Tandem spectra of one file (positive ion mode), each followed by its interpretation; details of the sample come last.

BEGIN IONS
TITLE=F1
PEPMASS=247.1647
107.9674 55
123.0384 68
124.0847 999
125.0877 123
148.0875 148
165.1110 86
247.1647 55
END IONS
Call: Best ion formula, uncertain: C12H19N6+. A better scan would help confirm this. Much of the strong signal is not assigned to this ion. tR 7.7 min.

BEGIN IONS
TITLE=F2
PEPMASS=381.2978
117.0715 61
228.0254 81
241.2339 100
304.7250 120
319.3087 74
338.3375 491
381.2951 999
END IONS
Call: Best ion formula, uncertain: C21H42NaO4+. A better scan would help confirm this. tR 7.8 min.

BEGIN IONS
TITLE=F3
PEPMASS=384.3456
83.0480 160 C5H7O+
83.0830 88
87.0458 80
111.0805 107 C7H11O+
119.0829 59
122.1017 67
123.1141 53
125.0923 56
128.1086 120
135.1100 88
139.1126 64
142.1221 72 C8H16NO+
184.1684 104 C11H22NO+
198.1848 115 C12H24NO+
224.2408 51
303.2589 72
321.3156 155 C22H41O+
322.3167 53
338.3413 999 C22H44NO+
339.3412 358
339.3766 83
382.4200 67
END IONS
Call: Best ion formula, uncertain: C23H46NO3+. tR 7.8 min.

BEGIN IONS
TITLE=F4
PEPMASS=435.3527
79.0194 101
98.9835 999
116.9896 228
164.9866 98
178.9996 107
180.0032 75
212.9974 104
227.1992 91 C14H27O2+
230.9756 91
266.9389 65
267.1738 85
338.2083 104
349.0530 59
410.2734 72
433.2592 72
END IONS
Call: Best ion formula, uncertain: C24H48N2NaO3+. A better scan would help confirm this. tR 7.6 min.
Chance of each structure for C24H48N2O3 [M+Na]+: 2-amino-6-(octadecanoylamino)hexanoic acid, CCCCCCCCCCCCCCCCCC(=O)NCCCCC(N)C(=O)O 0.33; other 0.67

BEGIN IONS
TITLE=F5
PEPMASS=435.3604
98.9835 999 H4O4P+
99.9885 66
116.9909 139
167.0747 39
177.1618 60
179.0065 114
189.0746 50
210.9909 64
212.9856 42
246.0389 64
261.8838 48
267.1708 60 C12H28O4P+
302.1096 58
376.7166 44
392.1707 50
433.3022 93
END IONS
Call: Tentatively Tris(2-ethylhexyl)phosphate, CCCCC(CC)COP(=O)(OCC(CC)CCCC)OCC(CC)CCCC (C24H51O4P, [M+H]+). tR 7.6 min.
Chance of each structure for C24H51O4P [M+H]+: Tris(2-ethylhexyl)phosphate, CCCCC(CC)COP(=O)(OCC(CC)CCCC)OCC(CC)CCCC 0.65; dodecyl dihexyl phosphate, CCCCCCCCCCCCOP(=O)(OCCCCCC)OCCCCCC 0.05; other 0.30

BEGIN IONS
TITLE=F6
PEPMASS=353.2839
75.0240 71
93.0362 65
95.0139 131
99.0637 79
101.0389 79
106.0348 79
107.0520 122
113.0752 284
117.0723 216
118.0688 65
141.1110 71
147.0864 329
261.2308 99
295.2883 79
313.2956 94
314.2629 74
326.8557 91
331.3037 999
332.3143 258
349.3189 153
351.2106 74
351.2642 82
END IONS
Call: Low-mass fragments fit 101.0389 C8H5+. Formula: undetermined. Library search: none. tR 7.5 min.

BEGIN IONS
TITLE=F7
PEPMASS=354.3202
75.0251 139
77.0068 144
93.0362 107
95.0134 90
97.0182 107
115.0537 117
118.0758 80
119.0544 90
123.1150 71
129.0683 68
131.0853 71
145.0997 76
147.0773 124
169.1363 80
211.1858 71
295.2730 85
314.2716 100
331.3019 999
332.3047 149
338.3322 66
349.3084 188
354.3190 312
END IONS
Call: Low-mass fragments fit 131.0853 C10H11+, 115.0537 C9H7+, 95.0134 C5H3O2+. Formula: undetermined. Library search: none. tR 7.6 min.

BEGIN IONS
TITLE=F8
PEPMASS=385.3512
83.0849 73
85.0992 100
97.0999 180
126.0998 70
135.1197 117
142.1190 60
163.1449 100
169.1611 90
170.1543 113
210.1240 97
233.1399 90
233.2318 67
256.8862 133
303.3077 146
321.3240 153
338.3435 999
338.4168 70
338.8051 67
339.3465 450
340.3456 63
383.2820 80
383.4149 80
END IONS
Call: Best ion formula, uncertain: C23H46NO3+. What was isolated is the M+1 isotope of that ion. tR 7.8 min.

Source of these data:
Mass spectrometer: maXis
Study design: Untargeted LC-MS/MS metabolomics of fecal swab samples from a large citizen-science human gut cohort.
Run details: run type: blank
Project: AmericanGut3K dataset
